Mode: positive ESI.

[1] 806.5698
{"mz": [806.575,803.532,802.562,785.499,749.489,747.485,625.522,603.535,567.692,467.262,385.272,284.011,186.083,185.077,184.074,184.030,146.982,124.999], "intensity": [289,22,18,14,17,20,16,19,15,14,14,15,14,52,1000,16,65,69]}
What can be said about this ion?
Likely the lipid PC 38:6 (C46H80NO8P, [M+H]+). A better scan would help confirm this. (p = 0.83). Retention time: 9.7 min.
Assigned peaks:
  124.999 C2H6O4P+
  184.074 C5H15NO4P+
  806.575 C46H81NO8P+ (precursor)

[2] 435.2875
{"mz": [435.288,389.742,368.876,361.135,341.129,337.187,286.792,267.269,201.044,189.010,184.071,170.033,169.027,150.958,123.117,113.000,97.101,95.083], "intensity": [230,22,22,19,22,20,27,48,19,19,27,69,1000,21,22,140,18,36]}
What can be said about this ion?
Composition C22H44O6P+; not identified further. Another ion of the same compound would help confirm this. Retention time: 9.7 min.

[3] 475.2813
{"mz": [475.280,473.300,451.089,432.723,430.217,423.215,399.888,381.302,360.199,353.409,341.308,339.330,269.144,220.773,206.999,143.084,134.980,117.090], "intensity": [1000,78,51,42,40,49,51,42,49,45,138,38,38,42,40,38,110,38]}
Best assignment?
Composition C22H45NaO7P+; not identified further. A better scan would help confirm this. Retention time: 9.7 min.

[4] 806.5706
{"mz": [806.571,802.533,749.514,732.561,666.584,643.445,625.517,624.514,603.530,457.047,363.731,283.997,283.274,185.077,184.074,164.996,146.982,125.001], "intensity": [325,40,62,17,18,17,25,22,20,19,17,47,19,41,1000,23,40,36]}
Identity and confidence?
Likely formula C46H80NO8P ([M+H]+, ion C46H81NO8P+). (p = 0.98). Retention time: 9.8 min.
Assigned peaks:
  184.074 C5H15NO4P+
  806.571 C46H81NO8P+ (precursor)

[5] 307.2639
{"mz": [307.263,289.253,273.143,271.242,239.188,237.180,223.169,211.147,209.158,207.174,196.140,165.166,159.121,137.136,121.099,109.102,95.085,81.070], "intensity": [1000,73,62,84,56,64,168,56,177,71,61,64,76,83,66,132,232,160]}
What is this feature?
Composition C20H35O2+; not identified further. Retention time: 9.8 min.

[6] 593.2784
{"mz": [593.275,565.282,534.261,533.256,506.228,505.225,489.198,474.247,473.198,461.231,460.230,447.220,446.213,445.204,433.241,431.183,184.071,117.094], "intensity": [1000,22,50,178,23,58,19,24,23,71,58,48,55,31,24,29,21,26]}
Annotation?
Best ion formula, uncertain: C35H37N4O5+. A better scan would help confirm this. (p = 0.51). Retention time: 9.8 min.
Assigned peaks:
  184.071 C7H10N3O3+
  431.183 C25H25N3O4+•
  446.213 C31H28NO2+ loss of C4H9N3O3
  473.198 C30H25N4O2+ loss of C5H12O3
  565.282 C34H37N4O4+ loss of CO
  593.275 C35H37N4O5+ (precursor)

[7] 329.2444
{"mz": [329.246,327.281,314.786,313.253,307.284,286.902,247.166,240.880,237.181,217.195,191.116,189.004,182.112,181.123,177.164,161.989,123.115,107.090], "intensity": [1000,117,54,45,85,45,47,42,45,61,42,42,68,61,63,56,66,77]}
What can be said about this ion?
Best ion formula, uncertain: C20H34NaO2+. Another ion of the same compound would help confirm this. Retention time: 9.8 min.

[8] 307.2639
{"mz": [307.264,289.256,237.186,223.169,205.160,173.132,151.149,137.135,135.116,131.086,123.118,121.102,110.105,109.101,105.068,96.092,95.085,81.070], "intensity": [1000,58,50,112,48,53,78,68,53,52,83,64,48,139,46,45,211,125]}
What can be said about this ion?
Likely formula C20H34O2 ([M+H]+, ion C20H35O2+). (p = 0.78). Retention time: 9.8 min.
Assigned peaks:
  81.070 C6H9+
  95.085 C7H11+
  109.101 C8H13+ loss of C12H22O2
  121.102 C9H13+ loss of C11H22O2
  123.118 C9H15+ loss of C11H20O2
  131.086 C10H11+ loss of C10H24O2
  135.116 C10H15+ loss of C10H20O2
  151.149 C11H19+ loss of C9H16O2
  223.169 C14H23O2+ loss of C6H12
  307.264 C20H35O2+ (precursor)

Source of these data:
Source: Mus musculus
Mass spectrometer: Bruker impact HD (Q-TOF)
Preparation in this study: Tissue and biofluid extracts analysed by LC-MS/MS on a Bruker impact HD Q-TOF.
Treatment: poly(I:C) (maternal immune stimulation)
Time: embryonic day 17.5
Material: maternal small intestine
Title: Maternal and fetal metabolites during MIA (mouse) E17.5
